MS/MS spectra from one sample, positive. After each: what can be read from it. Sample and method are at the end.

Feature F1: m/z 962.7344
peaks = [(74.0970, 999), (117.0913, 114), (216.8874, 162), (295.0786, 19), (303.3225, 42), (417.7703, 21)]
Small ions: 117.0913 C6H13O2+, 74.0970 C4H12N+. Formula: undetermined. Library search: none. Observed at 5.1 min.

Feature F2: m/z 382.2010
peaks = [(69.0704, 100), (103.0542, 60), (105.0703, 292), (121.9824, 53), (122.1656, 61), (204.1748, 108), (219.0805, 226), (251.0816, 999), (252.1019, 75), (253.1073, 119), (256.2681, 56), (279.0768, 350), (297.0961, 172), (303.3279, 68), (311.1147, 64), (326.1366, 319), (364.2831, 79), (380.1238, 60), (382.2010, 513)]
The ion is C23H28NO4+. A better scan would help confirm this. Observed at 5.1 min.

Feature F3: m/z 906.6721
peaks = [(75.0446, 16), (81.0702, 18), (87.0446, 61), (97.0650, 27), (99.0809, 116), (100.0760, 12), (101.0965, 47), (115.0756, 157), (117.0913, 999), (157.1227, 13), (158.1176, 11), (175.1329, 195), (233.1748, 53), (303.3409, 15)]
[M+NH4]+ of C45H92O16, probably CC(O)COC(C)COC(C)COC(C)COC(C)COC(C)COC(C)COC(C)COC(C)COC(C)COC(C)COC(C)COC(C)COC(C)COC(C)CO. Class: Organooxygen compounds. (p = 0.77). Observed at 5.1 min.
Chance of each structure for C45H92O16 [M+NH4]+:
0.77 CC(O)COC(C)COC(C)COC(C)COC(C)COC(C)COC(C)COC(C)COC(C)COC(C)COC(C)COC(C)COC(C)COC(C)COC(C)CO
0.23 other
Peak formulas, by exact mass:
233.1748 C12H25O4+
175.1329 C9H19O3+
117.0913 C6H13O2+
115.0756 C6H11O2+
101.0965 C6H13O+
99.0809 C6H11O+
87.0446 C4H7O2+

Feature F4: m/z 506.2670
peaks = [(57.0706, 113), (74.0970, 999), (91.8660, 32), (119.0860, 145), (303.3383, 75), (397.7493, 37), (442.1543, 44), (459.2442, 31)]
Small ions: 119.0860 C9H11+, 74.0970 C4H12N+. Tentative formulas, best first: C27H41NO6P+ (50% of fragment height). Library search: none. Observed at 5.1 min.

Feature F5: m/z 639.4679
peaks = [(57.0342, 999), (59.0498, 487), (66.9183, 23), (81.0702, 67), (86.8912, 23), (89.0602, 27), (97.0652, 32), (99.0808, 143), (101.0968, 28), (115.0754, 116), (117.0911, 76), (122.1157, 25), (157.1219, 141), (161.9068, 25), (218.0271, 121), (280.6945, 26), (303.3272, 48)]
Best ion formula, uncertain: C33H67O11+. Class: Organooxygen compounds. (p = 0.66). Observed at 5.1 min.
Chance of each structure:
0.08 PPG (11), CC(O)COC(C)COC(C)COC(C)COC(C)COC(C)COC(C)COC(C)COC(C)COC(C)COC(C)CO as [M+H-H2O]+
0.06 C=CCOCC(C)OCC(C)OCC(C)OCC(C)OCC(C)OCC(C)OCC(C)OCC(C)OCC(C)OCC(C)O as [M+H]+ (in silico)
0.06 C=CCOC(C)COC(C)COC(C)COC(C)COC(C)COC(C)COC(C)COC(C)COC(C)COC(C)CO as [M+H]+ (in silico)
0.80 other
Peak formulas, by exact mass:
157.1219 C9H17O2+
117.0911 C6H13O2+
115.0754 C6H11O2+
99.0808 C6H11O+
81.0702 C6H9+
59.0498 C3H7O+
57.0342 C3H5O+

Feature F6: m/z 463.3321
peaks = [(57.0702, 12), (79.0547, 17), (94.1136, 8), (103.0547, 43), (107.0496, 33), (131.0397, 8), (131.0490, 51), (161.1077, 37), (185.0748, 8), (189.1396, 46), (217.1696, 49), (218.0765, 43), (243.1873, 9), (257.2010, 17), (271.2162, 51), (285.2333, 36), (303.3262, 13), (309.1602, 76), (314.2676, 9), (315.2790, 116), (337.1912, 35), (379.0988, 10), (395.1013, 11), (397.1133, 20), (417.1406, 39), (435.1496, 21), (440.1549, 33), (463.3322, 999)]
Small ions: 161.1077 C10H13N2+, 107.0496 C7H7O+, 103.0547 C8H7+, 79.0547 C6H7+, 57.0702 C4H9+. Formula: undetermined. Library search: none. Observed at 5.2 min.

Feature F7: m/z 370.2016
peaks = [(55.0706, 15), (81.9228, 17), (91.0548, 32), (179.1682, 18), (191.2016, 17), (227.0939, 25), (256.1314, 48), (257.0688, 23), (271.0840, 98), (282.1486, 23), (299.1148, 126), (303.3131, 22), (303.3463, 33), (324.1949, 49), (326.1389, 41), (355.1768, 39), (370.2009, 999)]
The ion is C22H28NO4+. A better scan would help confirm this. Observed at 5.2 min.

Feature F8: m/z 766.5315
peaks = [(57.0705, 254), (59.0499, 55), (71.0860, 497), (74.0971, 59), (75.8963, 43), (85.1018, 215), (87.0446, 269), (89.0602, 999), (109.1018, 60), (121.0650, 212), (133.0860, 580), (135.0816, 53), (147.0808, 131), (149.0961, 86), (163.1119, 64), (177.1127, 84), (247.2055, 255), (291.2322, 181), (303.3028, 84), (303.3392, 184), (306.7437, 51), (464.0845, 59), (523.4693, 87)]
Tentatively CCCCCCCCCc1ccc(OCCOCCOCCOCCOCCOCCOCCOCCOCCOCCOCCOCCO)cc1 or a related isomer (C39H72O13, [M+NH4]+). Class: Phenol ethers. (p = 0.53). Observed at 5.2 min.
Chance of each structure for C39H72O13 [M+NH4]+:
0.34 CCCCCCCCCc1ccc(OCCOCCOCCOCCOCCOCCOCCOCCOCCOCCOCCOCCO)cc1
0.10 CCCCCCC(C)(C)c1ccc(OCCOCCOCCOCCOCCOCCOCCOCCOCCOCCOCCOCCO)cc1
0.06 CCC(C)CCC(CC)c1ccc(OCCOCCOCCOCCOCCOCCOCCOCCOCCOCCOCCOCCO)cc1
0.03 CCCCC(CCCC)c1ccc(OCCOCCOCCOCCOCCOCCOCCOCCOCCOCCOCCOCCO)cc1
0.47 other
Peak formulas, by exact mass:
291.2322 C19H31O2+
247.2055 C17H27O+
177.1127 C8H17O4+
163.1119 C11H15O+
149.0961 C10H13O+
147.0808 C10H11O+
135.0816 C9H11O+
133.0860 C6H13O3+
121.0650 C8H9O+
109.1018 C8H13+
89.0602 C4H9O2+
87.0446 C4H7O2+
85.1018 C6H13+
71.0860 C5H11+
59.0499 C3H7O+
57.0705 C4H9+

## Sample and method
Organism or sample type: Staphylococcus
Instrument: Q Exactive HF
Preparation in this study: Butanol extraction of culture supernatant; LC-MS/MS on Q Exactive HF.
Project: Staphylococcus epidermidis antimicrobial peptides and heterologous BGC knockout
